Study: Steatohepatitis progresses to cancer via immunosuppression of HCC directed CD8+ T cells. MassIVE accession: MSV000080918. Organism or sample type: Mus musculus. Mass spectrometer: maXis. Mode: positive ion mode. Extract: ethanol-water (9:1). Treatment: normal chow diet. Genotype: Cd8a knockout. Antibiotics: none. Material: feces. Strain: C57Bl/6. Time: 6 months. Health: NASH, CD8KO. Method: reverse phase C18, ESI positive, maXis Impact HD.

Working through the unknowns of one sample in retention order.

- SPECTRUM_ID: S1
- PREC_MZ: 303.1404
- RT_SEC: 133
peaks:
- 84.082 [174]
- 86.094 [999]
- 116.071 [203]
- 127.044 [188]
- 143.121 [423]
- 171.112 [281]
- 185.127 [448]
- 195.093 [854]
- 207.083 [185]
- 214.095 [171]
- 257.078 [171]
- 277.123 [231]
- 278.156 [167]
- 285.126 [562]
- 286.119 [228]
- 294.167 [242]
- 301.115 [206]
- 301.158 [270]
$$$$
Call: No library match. No confident formula. Low-mass fragments fit 84.082 C5H10N+. Often a marker: 84.082 (lysine or pipecolate immonium); isomers are possible.

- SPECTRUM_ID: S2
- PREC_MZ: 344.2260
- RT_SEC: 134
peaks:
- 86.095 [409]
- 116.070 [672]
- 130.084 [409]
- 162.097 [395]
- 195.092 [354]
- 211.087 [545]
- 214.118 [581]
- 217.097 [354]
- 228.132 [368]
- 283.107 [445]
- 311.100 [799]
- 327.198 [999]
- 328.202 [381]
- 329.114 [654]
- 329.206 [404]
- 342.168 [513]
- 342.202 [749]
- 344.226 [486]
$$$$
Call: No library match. No confident formula. Mass differences fit NH3 to 327.198.

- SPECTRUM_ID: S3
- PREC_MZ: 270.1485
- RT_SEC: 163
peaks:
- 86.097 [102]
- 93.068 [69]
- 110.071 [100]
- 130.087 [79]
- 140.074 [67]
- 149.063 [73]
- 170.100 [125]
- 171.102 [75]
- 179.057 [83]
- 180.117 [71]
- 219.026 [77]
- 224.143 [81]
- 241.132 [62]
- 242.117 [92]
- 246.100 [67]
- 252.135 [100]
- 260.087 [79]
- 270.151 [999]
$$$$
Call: Best ion formula, uncertain: C17H20NO2+. A better scan would help confirm this.

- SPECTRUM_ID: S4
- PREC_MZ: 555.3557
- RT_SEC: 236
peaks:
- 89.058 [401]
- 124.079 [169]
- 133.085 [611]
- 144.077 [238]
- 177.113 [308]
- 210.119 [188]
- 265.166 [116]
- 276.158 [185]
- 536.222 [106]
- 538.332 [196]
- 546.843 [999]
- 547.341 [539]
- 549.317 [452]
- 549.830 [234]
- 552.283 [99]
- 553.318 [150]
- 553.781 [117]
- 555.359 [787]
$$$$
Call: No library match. No confident formula. Mass differences fit NH3 to 538.332.

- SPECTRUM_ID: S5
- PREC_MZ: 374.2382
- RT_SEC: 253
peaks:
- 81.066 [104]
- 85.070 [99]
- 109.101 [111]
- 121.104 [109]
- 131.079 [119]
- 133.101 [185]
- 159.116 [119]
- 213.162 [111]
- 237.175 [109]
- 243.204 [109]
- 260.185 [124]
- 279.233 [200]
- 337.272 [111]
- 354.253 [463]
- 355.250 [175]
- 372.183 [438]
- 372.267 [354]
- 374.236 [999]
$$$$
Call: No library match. No confident formula. Low-mass fragments fit 133.101 C10H13+, 109.101 C8H13+.

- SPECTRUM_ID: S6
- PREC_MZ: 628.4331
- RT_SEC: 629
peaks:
- 86.095 [103]
- 97.100 [68]
- 104.106 [195] C5H14NO+
- 146.982 [183] C2H5NaO4P+
- 181.105 [37]
- 208.149 [38]
- 299.262 [45]
- 423.386 [134] C27H51O3+
- 569.357 [955] C29H55NaO7P+ (C3H9N lost)
- 570.361 [224]
- 571.346 [41]
- 613.535 [57]
- 625.320 [52]
- 625.394 [39]
- 625.442 [57]
- 626.416 [39]
- 626.466 [50]
- 628.433 [999] C32H64NNaO7P+ precursor
$$$$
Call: A weak lead: LPC 24:1, C32H64NO7P, [M+Na]+. A better scan would help confirm this. Confidence 0.67.

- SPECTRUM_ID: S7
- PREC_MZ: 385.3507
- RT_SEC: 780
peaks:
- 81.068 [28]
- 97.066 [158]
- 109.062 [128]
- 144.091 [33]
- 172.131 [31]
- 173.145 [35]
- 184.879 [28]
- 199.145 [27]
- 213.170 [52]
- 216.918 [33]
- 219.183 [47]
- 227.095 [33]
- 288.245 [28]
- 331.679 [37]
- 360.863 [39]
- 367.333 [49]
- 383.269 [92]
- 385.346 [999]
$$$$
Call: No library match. No confident formula. Low-mass fragments fit 97.066 C6H9O+.

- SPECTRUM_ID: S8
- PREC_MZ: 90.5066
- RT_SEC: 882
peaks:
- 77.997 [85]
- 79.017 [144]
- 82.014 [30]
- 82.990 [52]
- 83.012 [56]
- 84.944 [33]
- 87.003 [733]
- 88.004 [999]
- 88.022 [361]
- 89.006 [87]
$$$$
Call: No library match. No confident formula.

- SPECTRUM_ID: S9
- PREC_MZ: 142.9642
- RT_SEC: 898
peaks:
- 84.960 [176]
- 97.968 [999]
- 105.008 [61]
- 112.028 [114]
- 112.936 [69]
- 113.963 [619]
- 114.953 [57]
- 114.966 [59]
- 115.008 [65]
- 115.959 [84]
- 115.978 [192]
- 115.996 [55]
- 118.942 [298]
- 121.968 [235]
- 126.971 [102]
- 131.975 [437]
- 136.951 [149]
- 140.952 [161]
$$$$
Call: Reads as inorganic or metal-containing ion. Confidence 0.80.

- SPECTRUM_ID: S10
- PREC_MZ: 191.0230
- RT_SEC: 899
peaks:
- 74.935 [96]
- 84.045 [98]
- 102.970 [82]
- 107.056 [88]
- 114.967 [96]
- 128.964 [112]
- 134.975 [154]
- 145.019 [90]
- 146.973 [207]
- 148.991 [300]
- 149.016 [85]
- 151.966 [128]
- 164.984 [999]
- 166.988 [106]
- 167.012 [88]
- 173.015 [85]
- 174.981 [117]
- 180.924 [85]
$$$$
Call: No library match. No confident formula. Low-mass fragments fit 84.045 C4H6NO+.
